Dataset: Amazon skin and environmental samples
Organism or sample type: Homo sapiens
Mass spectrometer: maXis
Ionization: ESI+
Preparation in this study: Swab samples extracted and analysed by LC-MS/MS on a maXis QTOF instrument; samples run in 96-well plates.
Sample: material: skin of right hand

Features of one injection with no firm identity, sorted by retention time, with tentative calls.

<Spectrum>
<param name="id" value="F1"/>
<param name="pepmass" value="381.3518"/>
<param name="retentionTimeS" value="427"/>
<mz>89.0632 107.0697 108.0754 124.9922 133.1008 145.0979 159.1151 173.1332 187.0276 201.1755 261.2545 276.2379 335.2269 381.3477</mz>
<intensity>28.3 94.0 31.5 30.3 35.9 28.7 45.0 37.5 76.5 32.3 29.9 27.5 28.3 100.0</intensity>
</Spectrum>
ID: Fragments with one fitting formula: 173.1332 C13H17+, 133.1008 C10H13+, 107.0697 C4H11O3+.

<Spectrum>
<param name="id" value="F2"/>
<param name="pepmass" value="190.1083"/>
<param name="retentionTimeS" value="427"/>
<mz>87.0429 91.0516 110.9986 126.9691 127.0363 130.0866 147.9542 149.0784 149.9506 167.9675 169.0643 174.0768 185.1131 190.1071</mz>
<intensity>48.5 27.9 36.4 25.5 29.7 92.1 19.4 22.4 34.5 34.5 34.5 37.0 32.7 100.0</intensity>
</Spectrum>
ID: Best ion formula, uncertain: C8H16NO4+.

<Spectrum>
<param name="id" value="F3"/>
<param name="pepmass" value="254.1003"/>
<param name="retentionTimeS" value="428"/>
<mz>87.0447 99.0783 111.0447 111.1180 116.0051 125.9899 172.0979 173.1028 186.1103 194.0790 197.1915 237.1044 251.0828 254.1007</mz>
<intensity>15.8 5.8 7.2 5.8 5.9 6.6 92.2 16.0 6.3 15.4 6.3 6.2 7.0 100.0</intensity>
<label>"C4H7O2+" "" "C6H7O2+" "" "" "" "C8H14NO3+ (C2H3NaO2 lost)" "" "" "C8H13NNaO3+ (C2H4O2 lost)" "" "" "" "C10H17NNaO5+ precursor"</label>
</Spectrum>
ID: Best ion formula, uncertain: C10H17NNaO5+.
Ranked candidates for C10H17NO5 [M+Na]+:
2-[acetyl(2-acetyloxyethyl)amino]ethyl acetate, CC(=O)OCCN(CCOC(C)=O)C(C)=O 0.38
none of these 0.62

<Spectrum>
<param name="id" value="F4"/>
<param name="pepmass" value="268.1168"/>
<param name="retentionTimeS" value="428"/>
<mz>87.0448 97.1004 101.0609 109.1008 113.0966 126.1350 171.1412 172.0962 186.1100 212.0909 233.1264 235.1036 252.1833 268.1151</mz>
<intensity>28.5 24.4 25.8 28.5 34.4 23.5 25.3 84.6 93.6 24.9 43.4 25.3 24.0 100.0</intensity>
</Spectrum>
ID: Fragments with one fitting formula: 113.0966 C7H13O+, 109.1008 C8H13+, 97.1004 C7H13+, 87.0448 C4H7O2+.

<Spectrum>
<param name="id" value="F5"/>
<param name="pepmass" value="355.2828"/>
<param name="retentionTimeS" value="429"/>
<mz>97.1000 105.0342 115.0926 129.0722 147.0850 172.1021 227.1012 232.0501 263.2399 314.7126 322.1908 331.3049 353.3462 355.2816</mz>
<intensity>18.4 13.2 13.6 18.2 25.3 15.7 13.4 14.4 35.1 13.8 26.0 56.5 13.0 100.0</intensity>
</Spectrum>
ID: Ion formula C21H39O4+; adduct and structure open. This scan alone may not settle the call. Much of the strong signal is not assigned to this ion.

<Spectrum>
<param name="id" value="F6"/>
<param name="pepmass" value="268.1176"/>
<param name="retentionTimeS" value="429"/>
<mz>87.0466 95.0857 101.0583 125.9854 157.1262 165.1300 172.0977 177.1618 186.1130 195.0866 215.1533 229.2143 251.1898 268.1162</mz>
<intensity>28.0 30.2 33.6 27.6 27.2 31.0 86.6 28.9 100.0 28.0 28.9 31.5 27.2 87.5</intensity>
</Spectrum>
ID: Fragments with one fitting formula: 172.0977 C8H14NO3+, 95.0857 C7H11+.

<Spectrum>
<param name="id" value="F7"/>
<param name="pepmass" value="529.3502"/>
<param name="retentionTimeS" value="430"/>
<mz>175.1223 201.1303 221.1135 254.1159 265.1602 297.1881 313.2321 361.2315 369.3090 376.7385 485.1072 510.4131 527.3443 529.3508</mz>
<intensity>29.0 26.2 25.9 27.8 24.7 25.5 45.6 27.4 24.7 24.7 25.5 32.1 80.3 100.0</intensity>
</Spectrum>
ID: Best ion formula, uncertain: C32H49O6+. This scan alone may not settle the call. Much of the strong signal is not assigned to this ion.

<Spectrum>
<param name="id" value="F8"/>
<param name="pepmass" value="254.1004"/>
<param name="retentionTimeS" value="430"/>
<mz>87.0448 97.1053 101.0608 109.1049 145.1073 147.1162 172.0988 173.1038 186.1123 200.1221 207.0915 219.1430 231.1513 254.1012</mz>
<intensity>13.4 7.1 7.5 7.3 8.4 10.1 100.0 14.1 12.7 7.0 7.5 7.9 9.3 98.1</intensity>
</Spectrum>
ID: Best ion formula, uncertain: C10H17NNaO5+.

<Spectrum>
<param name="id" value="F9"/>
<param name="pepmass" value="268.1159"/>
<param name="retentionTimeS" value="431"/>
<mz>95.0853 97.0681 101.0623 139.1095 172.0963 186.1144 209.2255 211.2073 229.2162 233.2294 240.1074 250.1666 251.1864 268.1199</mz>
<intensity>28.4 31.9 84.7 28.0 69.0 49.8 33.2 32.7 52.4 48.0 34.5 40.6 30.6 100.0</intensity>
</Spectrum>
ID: Fragments with one fitting formula: 95.0853 C7H11+.

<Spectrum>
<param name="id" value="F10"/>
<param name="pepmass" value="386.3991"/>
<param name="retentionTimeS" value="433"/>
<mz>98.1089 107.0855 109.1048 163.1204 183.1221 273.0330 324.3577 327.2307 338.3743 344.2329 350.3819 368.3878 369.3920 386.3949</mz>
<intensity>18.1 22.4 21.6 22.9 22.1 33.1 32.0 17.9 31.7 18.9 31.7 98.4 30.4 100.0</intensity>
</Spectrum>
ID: Precursor loses H2O to 368.3878. Fragments with one fitting formula: 107.0855 C8H11+.

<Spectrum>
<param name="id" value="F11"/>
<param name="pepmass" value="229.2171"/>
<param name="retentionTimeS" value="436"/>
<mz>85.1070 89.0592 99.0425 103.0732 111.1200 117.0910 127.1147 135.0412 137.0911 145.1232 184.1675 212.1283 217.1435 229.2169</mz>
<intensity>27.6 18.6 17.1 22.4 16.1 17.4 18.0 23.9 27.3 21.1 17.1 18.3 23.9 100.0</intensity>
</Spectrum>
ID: Ion formula C14H29O2+; adduct and structure open. This scan alone may not settle the call. Much of the strong signal is not assigned to this ion.

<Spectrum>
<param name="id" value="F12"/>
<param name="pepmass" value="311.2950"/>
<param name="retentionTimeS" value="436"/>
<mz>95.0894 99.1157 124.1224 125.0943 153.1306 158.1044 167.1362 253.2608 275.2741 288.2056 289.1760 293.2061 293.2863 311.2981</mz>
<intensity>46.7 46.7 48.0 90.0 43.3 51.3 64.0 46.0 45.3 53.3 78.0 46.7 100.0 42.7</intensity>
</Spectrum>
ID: Ion formula C20H39O2+; adduct and structure open. Much of the strong signal is not assigned to this ion.

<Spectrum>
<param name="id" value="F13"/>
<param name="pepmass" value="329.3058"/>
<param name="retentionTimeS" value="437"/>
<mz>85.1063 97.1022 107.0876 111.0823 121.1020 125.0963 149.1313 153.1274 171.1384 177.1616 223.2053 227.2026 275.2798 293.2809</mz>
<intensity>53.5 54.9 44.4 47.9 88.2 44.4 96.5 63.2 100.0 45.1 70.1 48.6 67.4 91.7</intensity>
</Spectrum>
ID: Best ion formula, uncertain: C20H41O3+. Much of the strong signal is not assigned to this ion.

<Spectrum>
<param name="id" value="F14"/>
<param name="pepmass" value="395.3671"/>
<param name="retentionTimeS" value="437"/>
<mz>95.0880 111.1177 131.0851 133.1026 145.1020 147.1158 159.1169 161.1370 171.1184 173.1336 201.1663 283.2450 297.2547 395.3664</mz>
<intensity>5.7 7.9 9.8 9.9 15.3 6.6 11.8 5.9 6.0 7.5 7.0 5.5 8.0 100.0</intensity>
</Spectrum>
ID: Best ion formula, uncertain: C29H47+.

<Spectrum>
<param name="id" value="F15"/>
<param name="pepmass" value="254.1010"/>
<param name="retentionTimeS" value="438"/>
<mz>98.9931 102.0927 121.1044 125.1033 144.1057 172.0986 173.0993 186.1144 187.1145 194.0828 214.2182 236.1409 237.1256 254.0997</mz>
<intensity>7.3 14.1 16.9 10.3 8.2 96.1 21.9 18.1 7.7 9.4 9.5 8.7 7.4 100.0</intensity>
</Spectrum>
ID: Best ion formula, uncertain: C10H17NNaO5+. This scan alone may not settle the call. Much of the strong signal is not assigned to this ion.

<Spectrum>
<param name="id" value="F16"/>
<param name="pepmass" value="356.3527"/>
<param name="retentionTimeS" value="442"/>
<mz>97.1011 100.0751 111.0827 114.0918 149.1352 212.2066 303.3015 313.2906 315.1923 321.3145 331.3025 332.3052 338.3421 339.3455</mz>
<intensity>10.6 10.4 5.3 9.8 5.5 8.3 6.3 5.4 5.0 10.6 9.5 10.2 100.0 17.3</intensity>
<label>"C7H13+" "C5H10NO+" "" "C6H12NO+" "" "" "" "" "" "C22H41O+ (H2O + NH3 lost)" "" "" "C22H44NO+ (H2O lost)" ""</label>
</Spectrum>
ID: Likely formula C22H45NO2 ([M+H]+, ion C22H46NO2+).

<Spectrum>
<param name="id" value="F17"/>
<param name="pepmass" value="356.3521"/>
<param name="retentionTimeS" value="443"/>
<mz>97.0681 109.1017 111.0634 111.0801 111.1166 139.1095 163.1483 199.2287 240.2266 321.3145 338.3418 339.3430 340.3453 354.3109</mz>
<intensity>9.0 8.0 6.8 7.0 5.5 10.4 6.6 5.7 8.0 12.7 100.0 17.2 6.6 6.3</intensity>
<label>"" "C8H13+" "" "C7H11O+" "C8H15+" "" "C12H19+" "" "" "C22H41O+ (H2O + NH3 lost)" "C22H44NO+ (H2O lost)" "" "" ""</label>
</Spectrum>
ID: Likely formula C22H45NO2 ([M+H]+, ion C22H46NO2+).

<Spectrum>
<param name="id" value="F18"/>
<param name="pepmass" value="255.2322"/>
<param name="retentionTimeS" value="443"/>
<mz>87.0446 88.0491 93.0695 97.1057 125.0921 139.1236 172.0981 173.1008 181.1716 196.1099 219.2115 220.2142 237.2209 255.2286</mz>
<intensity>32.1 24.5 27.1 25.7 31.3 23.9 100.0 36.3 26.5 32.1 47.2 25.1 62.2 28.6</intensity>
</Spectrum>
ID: Precursor loses H2O to 237.2209, 2 H2O to 219.2115. Fragments with one fitting formula: 87.0446 C4H7O2+.

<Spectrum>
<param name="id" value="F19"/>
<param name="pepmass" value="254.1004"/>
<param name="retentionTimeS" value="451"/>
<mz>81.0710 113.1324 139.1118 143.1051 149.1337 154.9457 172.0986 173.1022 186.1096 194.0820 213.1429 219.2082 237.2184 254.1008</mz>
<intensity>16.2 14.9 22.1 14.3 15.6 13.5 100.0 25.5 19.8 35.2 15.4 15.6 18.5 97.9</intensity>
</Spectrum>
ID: Best ion formula, uncertain: C10H17NNaO5+. This scan alone may not settle the call. Much of the strong signal is not assigned to this ion.

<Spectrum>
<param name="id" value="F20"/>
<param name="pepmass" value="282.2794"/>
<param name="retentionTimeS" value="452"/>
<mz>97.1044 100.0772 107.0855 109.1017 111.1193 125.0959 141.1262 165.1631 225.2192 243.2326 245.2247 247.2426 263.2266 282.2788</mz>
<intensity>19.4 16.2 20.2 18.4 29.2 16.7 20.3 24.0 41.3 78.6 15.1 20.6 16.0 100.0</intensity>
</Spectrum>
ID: Best ion formula, uncertain: C18H36NO+.

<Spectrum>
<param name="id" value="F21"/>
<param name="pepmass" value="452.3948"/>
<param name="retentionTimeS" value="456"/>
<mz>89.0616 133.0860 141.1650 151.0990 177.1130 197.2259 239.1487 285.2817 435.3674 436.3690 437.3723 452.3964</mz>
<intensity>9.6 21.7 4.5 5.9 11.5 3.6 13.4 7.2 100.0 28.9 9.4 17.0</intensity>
<label>"" "" "" "" "" "" "C10H23O6+" "" "C24H51O6+ (NH3 lost)" "" "" "C24H54NO6+ precursor"</label>
</Spectrum>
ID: Best ion formula, uncertain: C24H54NO6+. This ion alone may not settle the call.

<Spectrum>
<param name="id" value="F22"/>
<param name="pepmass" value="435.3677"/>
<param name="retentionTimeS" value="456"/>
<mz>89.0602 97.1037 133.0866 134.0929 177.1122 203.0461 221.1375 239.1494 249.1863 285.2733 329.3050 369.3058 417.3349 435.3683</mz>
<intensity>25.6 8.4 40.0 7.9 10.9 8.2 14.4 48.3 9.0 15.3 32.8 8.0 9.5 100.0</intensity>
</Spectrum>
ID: Likely formula C24H50O6 ([M+H]+, ion C24H51O6+).

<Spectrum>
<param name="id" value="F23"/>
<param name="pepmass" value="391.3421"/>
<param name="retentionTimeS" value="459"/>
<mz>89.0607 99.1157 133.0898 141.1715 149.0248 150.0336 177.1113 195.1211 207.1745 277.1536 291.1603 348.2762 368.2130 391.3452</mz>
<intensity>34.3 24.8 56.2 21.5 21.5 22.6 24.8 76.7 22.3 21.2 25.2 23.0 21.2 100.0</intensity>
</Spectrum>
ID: Fragments with one fitting formula: 89.0607 C4H9O2+. Often a marker: 89.0607 (polyethylene glycol unit); isomers are possible.

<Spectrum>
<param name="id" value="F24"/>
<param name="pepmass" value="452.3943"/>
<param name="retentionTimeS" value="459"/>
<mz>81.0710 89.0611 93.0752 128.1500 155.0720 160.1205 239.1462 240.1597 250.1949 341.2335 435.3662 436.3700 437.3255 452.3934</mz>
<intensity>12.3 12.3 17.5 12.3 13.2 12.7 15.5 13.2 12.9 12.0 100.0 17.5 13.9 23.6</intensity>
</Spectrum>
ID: Ion formula C24H54NO6+; adduct and structure open. This scan alone may not settle the call.

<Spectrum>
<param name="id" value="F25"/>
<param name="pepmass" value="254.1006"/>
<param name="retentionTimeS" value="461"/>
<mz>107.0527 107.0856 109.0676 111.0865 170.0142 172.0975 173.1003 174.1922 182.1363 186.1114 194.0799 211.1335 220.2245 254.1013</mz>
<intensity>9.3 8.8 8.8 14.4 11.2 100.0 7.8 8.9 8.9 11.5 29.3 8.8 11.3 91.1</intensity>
<label>"" "C8H11+" "" "" "" "C8H14NO3+ (C2H3NaO2 lost)" "" "" "" "C9H16NO3+ (CHNaO2 lost)" "C8H13NNaO3+ (C2H4O2 lost)" "" "" "C10H17NNaO5+ precursor"</label>
</Spectrum>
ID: [M+Na]+ of C10H17NO5; best candidate, uncertain: 2-[acetyl(2-acetyloxyethyl)amino]ethyl acetate, CC(=O)OCCN(CCOC(C)=O)C(C)=O. This scan alone may not settle the call.
Ranked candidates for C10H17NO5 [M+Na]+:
2-[acetyl(2-acetyloxyethyl)amino]ethyl acetate, CC(=O)OCCN(CCOC(C)=O)C(C)=O 0.53
none of these 0.47

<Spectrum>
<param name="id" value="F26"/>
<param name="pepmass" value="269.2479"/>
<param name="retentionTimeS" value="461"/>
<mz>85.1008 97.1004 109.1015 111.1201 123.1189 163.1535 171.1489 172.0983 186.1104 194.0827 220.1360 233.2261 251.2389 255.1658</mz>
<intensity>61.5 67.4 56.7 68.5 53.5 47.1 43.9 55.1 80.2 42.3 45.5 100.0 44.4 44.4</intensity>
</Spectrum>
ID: A weak lead: FA 17:1, C17H32O2, [M+H]+. Much of the strong signal is not assigned to this ion.

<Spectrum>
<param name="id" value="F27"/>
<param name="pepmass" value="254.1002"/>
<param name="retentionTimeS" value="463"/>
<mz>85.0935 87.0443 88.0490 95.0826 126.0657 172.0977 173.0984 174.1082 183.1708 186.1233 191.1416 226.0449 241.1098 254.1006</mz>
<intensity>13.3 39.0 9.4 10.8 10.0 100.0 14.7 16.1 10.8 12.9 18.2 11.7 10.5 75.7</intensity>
<label>"" "C4H7O2+" "" "" "" "C8H14NO3+ (C2H3NaO2 lost)" "" "" "" "" "" "" "" "C10H17NNaO5+ precursor"</label>
</Spectrum>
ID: Best ion formula, uncertain: C10H17NNaO5+.
Ranked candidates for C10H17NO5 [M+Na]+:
2-[acetyl(2-acetyloxyethyl)amino]ethyl acetate, CC(=O)OCCN(CCOC(C)=O)C(C)=O 0.46
none of these 0.54

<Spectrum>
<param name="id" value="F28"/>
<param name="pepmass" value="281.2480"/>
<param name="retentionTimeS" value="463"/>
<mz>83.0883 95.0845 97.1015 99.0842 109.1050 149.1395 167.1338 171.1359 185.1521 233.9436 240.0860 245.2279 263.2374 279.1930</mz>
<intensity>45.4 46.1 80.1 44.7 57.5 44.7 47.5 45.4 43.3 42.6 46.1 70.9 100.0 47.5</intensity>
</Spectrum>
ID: Ion formula C18H33O2+; adduct and structure open. Much of the strong signal is not assigned to this ion.

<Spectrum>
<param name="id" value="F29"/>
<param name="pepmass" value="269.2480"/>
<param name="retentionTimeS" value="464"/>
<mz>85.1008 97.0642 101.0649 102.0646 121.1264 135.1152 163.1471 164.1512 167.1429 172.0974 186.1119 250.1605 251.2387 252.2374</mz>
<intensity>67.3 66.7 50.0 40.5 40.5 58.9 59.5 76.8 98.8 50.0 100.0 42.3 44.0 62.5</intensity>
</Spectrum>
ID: Best ion formula, uncertain: C17H33O2+. Much of the strong signal is not assigned to this ion.
